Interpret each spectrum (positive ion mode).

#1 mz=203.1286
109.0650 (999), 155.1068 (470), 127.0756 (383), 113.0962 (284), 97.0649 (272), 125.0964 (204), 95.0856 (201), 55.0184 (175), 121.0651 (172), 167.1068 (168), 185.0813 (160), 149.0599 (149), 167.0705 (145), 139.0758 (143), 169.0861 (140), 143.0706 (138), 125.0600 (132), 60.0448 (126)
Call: Precursor loses 2 H2O to 167.1068. Small ions: 155.1068 C9H15O2+, 143.0706 C7H11O3+, 127.0756 C7H11O2+, 125.0964 C8H13O+, 113.0962 C7H13O+, 97.0649 C6H9O+, 95.0856 C7H11+, 55.0184 C3H3O+. It comes off at 45 s.

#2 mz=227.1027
70.0654 (999, C4H8N+), 209.0923 (523, C10H13N2O3+ (loss of H2O)), 181.0974 (489, C9H13N2O2+ (loss of CH2O2)), 227.1023 (350, C10H15N2O4+ (precursor)), 113.9639 (262), 84.0445 (253, C4H6NO+), 210.1127 (250), 209.1286 (210), 167.0704 (185, C9H11O3+ (loss of CH4N2O)), 116.0708 (157, C5H10NO2+), 84.0809 (138, C5H10N+), 204.9795 (104), 192.1023 (100), 208.1333 (83), 158.9738 (81), 182.0815 (78, C9H12NO3+ (loss of CH3NO)), 110.0602 (78, C6H8NO+), 191.1182 (70)
Call: Likely Cyclo(Pro-Glu), O=C(O)CCC1NC(=O)C2CCCN2C1=O or a close isomer (C10H14N2O4, [M+H]+). Estimated probability 0.71. It comes off at 30 s.
Ranked candidates for C10H14N2O4 [M+H]+: Cyclo(Pro-Glu), O=C(O)CCC1NC(=O)C2CCCN2C1=O: 71%; something else: 29%

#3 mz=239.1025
136.0761 (999, C8H10NO+), 182.0816 (579, C9H12NO3+ (loss of C2H3NO)), 165.0548 (447, C9H9O3+ (loss of C2H6N2O)), 222.1126 (391), 193.0978 (356, C10H13N2O2+ (loss of CH2O2)), 101.0598 (324, C5H9O2+), 122.0603 (280, C7H8NO+), 140.0346 (262, C6H6NO3+ (loss of C5H9NO)), 140.0712 (219, C7H10NO2+ (loss of C4H5NO2)), 89.0598 (208, C4H9O2+), 239.1026 (186, C11H15N2O4+ (precursor)), 55.0548 (157, C4H7+), 125.0964 (134, C8H13O+), 193.9307 (106), 223.1441 (99), 108.0446 (98, C6H6NO+), 222.0764 (96, C11H12NO4+ (loss of NH3)), 84.0809 (96, C5H10N+)
Call: Likely Gly-Tyr, NCC(=O)NC(Cc1ccc(O)cc1)C(=O)O or a close isomer (C11H14N2O4, [M+H]+). Estimated probability 0.83. It comes off at 28 s.
Ranked candidates for C11H14N2O4 [M+H]+: Gly-Tyr, NCC(=O)NC(Cc1ccc(O)cc1)C(=O)O: 48%; something else: 52%

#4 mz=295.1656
295.1653 (999, C15H23N2O4+ (precursor)), 251.1141 (313), 84.0809 (296, C5H10N+), 130.0866 (284, C6H12NO2+), 137.0462 (245), 96.0444 (123, C5H6NO+), 101.0599 (118, C5H9O2+), 86.0966 (98, C5H12N+), 83.0493 (83, C5H7O+), 55.0547 (68, C4H7+), 195.1134 (67, C10H15N2O2+), 70.0655 (65, C4H8N+), 177.1024 (62, C10H13N2O+), 88.0758 (57, C4H10NO+), 200.1286 (52, C10H18NO3+ (loss of C5H5NO)), 276.1439 (46), 225.1228 (42, C11H17N2O3+ (loss of C4H6O)), 149.1076 (39, C9H13N2+)
Call: The ion is C15H23N2O4+. Likely class: Carboxylic acids and derivatives. Estimated probability 0.96. It comes off at 44 s.
Ranked candidates for C15H23N2O4 [M]+: CC(C)C(NC(=O)CCCC[n+]1cccc(O)c1)C(=O)O (in silico): 13%; something else: 87%

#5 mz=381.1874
261.1447 (999, C11H21N2O5+), 219.1341 (919, C9H19N2O4+), 116.0709 (916, C5H10NO2+), 297.1448 (857, C14H21N2O5+ (loss of CH8O4)), 243.1342 (764, C11H19N2O4+), 74.0603 (697, C3H8NO+), 98.0601 (601, C5H8NO+), 197.1292 (528, C10H17N2O2+), 72.0811 (476, C4H10N+), 118.0864 (415, C5H12NO2+), 84.0810 (375, C5H10N+), 173.1288 (353, C8H17N2O2+), 136.0761 (340, C8H10NO+), 201.1242 (310, C9H17N2O3+), 86.0965 (284, C5H12N+), 70.0655 (278, C4H8N+), 114.0917 (218, C6H12NO+), 85.0286 (218, C4H5O2+)
Call: C15H29N2O9+; most likely C15H28N2O9 as [M+H]+. No structure assigned. Estimated probability 0.84. It comes off at 36 s.

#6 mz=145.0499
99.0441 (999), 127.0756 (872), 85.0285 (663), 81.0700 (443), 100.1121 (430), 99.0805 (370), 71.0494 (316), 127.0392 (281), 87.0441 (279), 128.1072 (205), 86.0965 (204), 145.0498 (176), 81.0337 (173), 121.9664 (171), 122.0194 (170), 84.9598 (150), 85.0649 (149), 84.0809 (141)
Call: Precursor loses H2O to 127.0392, CH2O2 to 99.0441, C2H4O2 to 85.0285, C2H2O3 to 71.0494. Small ions: 127.0392 C6H7O3+, 99.0441 C5H7O2+, 87.0441 C4H7O2+, 85.0649 C5H9O+, 85.0285 C4H5O2+, 81.0337 C5H5O+, 71.0494 C4H7O+. It comes off at 42 s.

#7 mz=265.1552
265.1548 (999, C14H21N2O3+ (precursor)), 165.1024 (254, C9H13N2O+), 101.0599 (86, C5H9O2+), 122.0714 (79), 153.0408 (78), 97.0649 (73, C6H9O+), 152.0569 (73), 55.0547 (61, C4H7+), 84.0809 (54, C5H10N+), 86.0965 (45, C5H12N+), 96.0444 (44, C5H6NO+), 200.1288 (38, C10H18NO3+ (loss of C4H3N)), 83.0493 (30, C5H7O+), 247.1078 (30), 202.0503 (30), 248.1283 (28, C14H18NO3+ (loss of NH3)), 166.0864 (28, C9H12NO2+ (loss of C5H9NO)), 248.0550 (24)
Call: The ion is C14H21N2O3+. A better scan would help confirm this. Estimated probability 0.92. It comes off at 40 s.

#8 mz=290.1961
268.8914 (999), 131.0819 (733), 86.0965 (706), 250.8805 (592), 86.0602 (495), 159.0761 (436), 132.1023 (382), 81.0337 (370, C5H5O+), 70.0654 (369), 84.0809 (346), 188.9253 (335), 113.0711 (323), 74.0603 (284), 88.0758 (273), 101.0599 (193, C5H9O2+), 116.0708 (186), 170.9142 (181), 290.1963 (172, C14H28NO5+ (precursor))
Call: Best ion formula, uncertain: C14H28NO5+. This spectrum alone may not be enough to confirm it. Estimated probability 0.59. It comes off at 45 s.

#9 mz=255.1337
255.1335 (999, C12H19N2O4+ (precursor)), 167.0857 (728), 127.0393 (682, C6H7O3+), 84.0809 (649, C5H10N+), 227.1392 (617, C11H19N2O3+ (loss of CO)), 191.1183 (592, C11H15N2O+ (loss of CH2O2 + H2O)), 146.0603 (344, C9H8NO+), 89.0598 (331, C4H9O2+), 192.0660 (328, C10H10NO3+ (loss of C2H9NO)), 237.1599 (296), 219.1494 (243), 87.0441 (227, C4H7O2+), 239.1489 (214), 130.0503 (209, C5H8NO3+), 130.0867 (208, C6H12NO2+), 140.0345 (200, C6H6NO3+), 133.0863 (190, C6H13O3+), 148.1124 (162, C10H14N+)
Call: Best ion formula, uncertain: C12H19N2O4+. A better scan would help confirm this. Estimated probability 0.87. It comes off at 41 s.

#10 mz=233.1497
74.0603 (999, C3H8NO+), 132.1022 (341, C6H14NO2+), 187.1445 (285, C9H19N2O2+ (loss of CH2O2)), 86.0965 (248, C5H12N+), 233.1496 (157, C10H21N2O4+ (precursor)), 56.0500 (88, C3H6N+), 101.0711 (56, C4H9N2O+), 215.1391 (55, C10H19N2O3+ (loss of H2O)), 193.9305 (52), 75.0636 (37), 58.0656 (34), 188.1479 (30)
Call: C10H21N2O4+; most likely C10H20N2O4 as [M+H]+. No structure assigned. Estimated probability 0.98. It comes off at 33 s.
Ranked candidates for C10H20N2O4 [M+H]+: Threonylleucine, CC(C)CC(NC(=O)C(N)C(C)O)C(=O)O: 30%; Thr-Ile, CCC(C)C(NC(=O)C(N)C(C)O)C(=O)O: 10%; something else: 60%

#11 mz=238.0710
192.0659 (999, C10H10NO3+ (loss of CH2O2)), 192.1023 (587), 238.0712 (315, C11H12NO5+ (precursor)), 146.0604 (241, C9H8NO+ (loss of C2H4O4)), 220.0970 (201), 89.0598 (197), 193.9305 (148), 193.0696 (134), 164.0707 (125, C9H10NO2+ (loss of C2H2O3)), 174.0553 (114, C10H8NO2+ (loss of CH2O2 + H2O)), 215.9118 (87), 193.1059 (73), 105.0338 (71, C7H5O+), 185.9013 (69), 163.0755 (67, C10H11O2+ (loss of CHNO3)), 220.1334 (67), 84.0809 (66), 133.0863 (66)
Call: C11H12NO5+; most likely C11H11NO5 as [M+H]+. No structure assigned. Estimated probability 0.86. It comes off at 41 s.

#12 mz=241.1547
241.1546 (999, C12H21N2O3+ (precursor)), 224.0917 (174), 223.1441 (161, C12H19N2O2+ (loss of H2O)), 84.0809 (114, C5H10N+), 111.0442 (109, C6H7O2+), 140.0346 (107, C6H6NO3+), 101.0599 (103, C5H9O2+), 140.0710 (83, C7H10NO2+), 205.1338 (73, C12H17N2O+ (loss of 2 H2O)), 70.0655 (67, C4H8N+), 109.0286 (62, C6H5O2+), 127.0504 (55, C5H7N2O2+), 196.0973 (55, C10H14NO3+ (loss of C2H7N)), 224.1030 (54), 223.1073 (53), 225.1233 (52, C11H17N2O3+ (loss of CH4)), 98.9842 (51), 99.0441 (49, C5H7O2+)
Call: Best ion formula, uncertain: C12H21N2O3+. Estimated probability 0.85. It comes off at 26 s.

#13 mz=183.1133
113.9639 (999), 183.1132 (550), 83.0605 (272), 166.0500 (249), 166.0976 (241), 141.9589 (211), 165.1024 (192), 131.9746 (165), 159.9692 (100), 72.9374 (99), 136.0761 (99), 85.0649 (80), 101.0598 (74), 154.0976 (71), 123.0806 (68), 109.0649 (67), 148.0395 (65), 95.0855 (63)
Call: The ion is C9H15N2O2+. A better scan would help confirm this. Some main peaks are unassigned, so the spectrum may be mixed. It comes off at 28 s.

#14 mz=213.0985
185.1037 (999, C7H13N4O2+ (loss of CO)), 170.0800 (387, C6H10N4O2+•), 196.0973 (78), 177.1025 (76), 186.1072 (67), 116.0708 (61, C5H10NO2+ (loss of C3H3N3O)), 135.0920 (60), 72.0811 (54, C4H10N+), 195.1133 (50), 168.0658 (46), 70.0655 (44, C4H8N+), 86.0965 (37), 213.0982 (37, C8H13N4O3+ (precursor)), 128.0709 (35), 109.0650 (34)
Call: [M+H]+ of C8H12N4O3; best candidate, uncertain: CN(C=O)c1c(N)n(C)c(=O)n(C)c1=O. Likely class: Diazines. Estimated probability 0.60. It comes off at 39 s.
Ranked candidates for C8H12N4O3 [M+H]+: CN(C=O)c1c(N)n(C)c(=O)n(C)c1=O: 60%; something else: 40%

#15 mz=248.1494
86.0965 (999), 167.1069 (851, C10H15O2+ (loss of CH7NO3)), 104.0530 (781), 185.1178 (730, C10H17O3+ (loss of CH5NO2)), 155.1068 (690, C9H15O2+ (loss of C2H7NO3)), 132.1023 (681), 109.0650 (599, C7H9O+), 201.1241 (571), 88.0394 (517), 85.0649 (498, C5H9O+), 116.0708 (440), 127.0757 (385, C7H11O2+), 141.1027 (341), 56.0500 (331), 212.0923 (248), 97.0649 (246, C6H9O+), 125.0965 (238, C8H13O+), 184.0433 (219)
Call: Best ion formula, uncertain: C11H22NO5+. Estimated probability 0.81. It comes off at 41 s.

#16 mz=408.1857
167.0705 (999, C9H11O3+), 211.0968 (122, C11H15O4+), 168.0738 (105), 229.1076 (84, C11H17O5+), 193.0867 (51, C11H13O3+), 86.0965 (50), 84.0809 (32)
Call: Tentatively COc1cc(CC(O)CO)cc(OC)c1OC1OC(CO)C(O)C(O)C1O or a related isomer (C17H26O10, [M+NH4]+). Estimated probability 0.52. It comes off at 44 s.
Ranked candidates for C17H26O10 [M+NH4]+: COc1cc(CC(O)CO)cc(OC)c1OC1OC(CO)C(O)C(O)C1O: 52%; Todatriol glucoside, COc1cc(CC(O)COC2OC(CO)C(O)C(O)C2O)cc(O)c1OC: 10%; COc1cc(CC(O)COC2OC(CO)C(O)C(O)C2O)cc(OC)c1O: 6%; something else: 32%

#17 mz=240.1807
195.1233 (999, C8H19O5+ (loss of C2H7N)), 89.0598 (662, C4H9O2+), 133.0862 (349), 222.1129 (241), 83.0605 (223), 101.0598 (149, C5H9O2+), 122.0603 (142), 193.9307 (134), 196.1451 (125), 223.1075 (121), 84.0809 (103), 196.1265 (99), 224.1646 (94), 210.0877 (92), 150.0551 (91), 70.0655 (90), 141.1026 (86), 156.0768 (77)
Call: C10H26NO5+; most likely C10H22O5 as [M+NH4]+. No structure assigned. Likely class: Organooxygen compounds. A better scan would help confirm this. Estimated probability 0.88. It comes off at 33 s.
Ranked candidates for C10H22O5 [M+NH4]+: 3,6,9,12-Tetraoxatetradecan-1-ol, CCOCCOCCOCCOCCO: 39%; something else: 61%

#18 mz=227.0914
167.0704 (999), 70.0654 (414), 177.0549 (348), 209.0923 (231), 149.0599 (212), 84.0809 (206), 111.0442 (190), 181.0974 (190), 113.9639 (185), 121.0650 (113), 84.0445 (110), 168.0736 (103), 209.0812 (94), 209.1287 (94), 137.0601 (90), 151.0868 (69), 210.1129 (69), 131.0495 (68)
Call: Precursor loses C2H4O2 to 167.0704. Small ions: 151.0868 C8H11N2O+, 137.0601 C8H9O2+, 121.0650 C8H9O+, 111.0442 C6H7O2+, 84.0809 C5H10N+, 84.0445 C4H6NO+, 70.0654 C4H8N+. It comes off at 28 s.

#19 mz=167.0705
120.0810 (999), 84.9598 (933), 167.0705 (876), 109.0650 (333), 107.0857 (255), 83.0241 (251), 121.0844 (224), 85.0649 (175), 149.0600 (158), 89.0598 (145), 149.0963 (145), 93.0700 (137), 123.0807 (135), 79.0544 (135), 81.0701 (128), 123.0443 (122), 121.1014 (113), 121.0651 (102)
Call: Precursor loses H2O to 149.0600, CO2 to 123.0807, C2H2O3 to 93.0700, C3H2O3 to 81.0701. Small ions: 123.0807 C8H11O+, 123.0443 C7H7O2+, 121.0651 C8H9O+, 109.0650 C7H9O+, 107.0857 C8H11+, 93.0700 C7H9+, 89.0598 C4H9O2+, 85.0649 C5H9O+, 81.0701 C6H9+, 79.0544 C6H7+. It comes off at 40 s.

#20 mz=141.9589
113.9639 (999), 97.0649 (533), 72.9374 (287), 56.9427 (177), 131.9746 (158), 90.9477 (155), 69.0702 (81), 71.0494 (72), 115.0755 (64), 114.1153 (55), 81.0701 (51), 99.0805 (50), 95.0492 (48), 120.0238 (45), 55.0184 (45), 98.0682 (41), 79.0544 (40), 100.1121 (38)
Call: Probably not a sample metabolite as such: iron adduct ion, FeC3H4NO2+. Estimated probability 0.97. It comes off at 47 s.

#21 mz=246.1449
212.0921 (999), 166.0864 (888, C9H12NO2+ (loss of CH8N2O2)), 141.1026 (708, C7H13N2O+), 86.0965 (602, C5H12N+), 187.1081 (576, C8H15N2O3+ (loss of C2H5NO)), 246.1442 (565, C10H20N3O4+ (precursor)), 87.0554 (482, C3H7N2O+), 229.1183 (444, C10H17N2O4+ (loss of NH3)), 200.1399 (298, C9H18N3O2+ (loss of CH2O2)), 132.1022 (288, C6H14NO2+), 116.0708 (239, C5H10NO2+), 69.0702 (230, C5H9+), 98.0237 (223, C4H4NO2+), 143.1181 (217, C7H15N2O+), 200.1288 (187), 100.0758 (182, C5H10NO+), 183.1133 (172, C9H15N2O2+ (loss of CH5NO2)), 110.0239 (163, C5H4NO2+)
Call: C10H20N3O4+; most likely C10H19N3O4 as [M+H]+. No structure assigned. Estimated probability 0.96. It comes off at 32 s.
Ranked candidates for C10H19N3O4 [M+H]+: Asparaginyl-Isoleucine, CCC(C)C(NC(=O)C(N)CC(N)=O)C(=O)O: 18%; Asn-Leu, CC(C)CC(NC(=O)C(N)CC(N)=O)C(=O)O: 4%; something else: 78%

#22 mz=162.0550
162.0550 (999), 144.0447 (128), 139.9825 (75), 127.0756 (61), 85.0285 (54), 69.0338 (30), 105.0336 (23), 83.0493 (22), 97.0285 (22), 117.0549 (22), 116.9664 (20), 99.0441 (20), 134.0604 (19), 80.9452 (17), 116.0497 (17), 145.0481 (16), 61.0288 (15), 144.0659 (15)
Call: Precursor loses H2O to 144.0447, CO to 134.0604, CH2O2 to 116.0497. Small ions: 116.0497 C8H6N+, 83.0493 C5H7O+, 69.0338 C4H5O+, 61.0288 C2H5O2+. It comes off at 44 s.

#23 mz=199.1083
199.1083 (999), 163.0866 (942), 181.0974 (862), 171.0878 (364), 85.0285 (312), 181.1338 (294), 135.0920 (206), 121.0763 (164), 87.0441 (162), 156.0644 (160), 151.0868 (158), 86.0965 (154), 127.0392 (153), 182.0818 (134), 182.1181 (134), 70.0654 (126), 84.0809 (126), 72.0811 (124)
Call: Precursor loses NH3 to 182.0818, H2O to 181.0974, 2 H2O to 163.0866, CH2O2 + H2O to 135.0920. Small ions: 171.0878 C6H11N4O2+, 151.0868 C8H11N2O+, 135.0920 C8H11N2+, 127.0392 C6H7O3+, 121.0763 C7H9N2+, 87.0441 C4H7O2+, 86.0965 C5H12N+, 85.0285 C4H5O2+, 84.0809 C5H10N+, 72.0811 C4H10N+, 70.0654 C4H8N+. It comes off at 27 s.

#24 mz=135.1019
73.0651 (999, C4H9O+ (loss of C2H6O2)), 59.0496 (226, C3H7O+ (loss of C3H8O2)), 89.0598 (162, C4H9O2+ (loss of C2H6O)), 74.0239 (78), 91.0542 (70), 74.0684 (52), 88.0393 (44), 109.0649 (36), 73.0286 (31)
Call: Tentatively 2-(2-Ethoxyethoxy)ethanol, CCOCCOCCO or a related isomer (C6H14O3, [M+H]+). Estimated probability 0.52. It comes off at 46 s.
Ranked candidates for C6H14O3 [M+H]+: 2-(2-Ethoxyethoxy)ethanol, CCOCCOCCO: 46%; something else: 54%

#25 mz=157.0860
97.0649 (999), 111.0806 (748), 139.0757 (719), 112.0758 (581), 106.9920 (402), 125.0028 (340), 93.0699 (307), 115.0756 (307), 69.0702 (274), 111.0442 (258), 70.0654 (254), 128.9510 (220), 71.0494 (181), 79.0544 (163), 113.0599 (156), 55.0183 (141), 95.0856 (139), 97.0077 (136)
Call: Precursor loses H2O to 139.0757, CH2O2 to 111.0806, C2H4O2 to 97.0649, CH2O2 + H2O to 93.0699. Small ions: 139.0757 C8H11O2+, 115.0756 C6H11O2+, 113.0599 C6H9O2+, 112.0758 C6H10NO+, 111.0806 C7H11O+, 111.0442 C6H7O2+, 97.0649 C6H9O+, 95.0856 C7H11+, 93.0699 C7H9+, 79.0544 C6H7+, 71.0494 C4H7O+, 69.0702 C5H9+, 55.0183 C3H3O+. It comes off at 31 s.

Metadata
Organism or sample type: Homo sapiens
MS platform: Q Exactive
Study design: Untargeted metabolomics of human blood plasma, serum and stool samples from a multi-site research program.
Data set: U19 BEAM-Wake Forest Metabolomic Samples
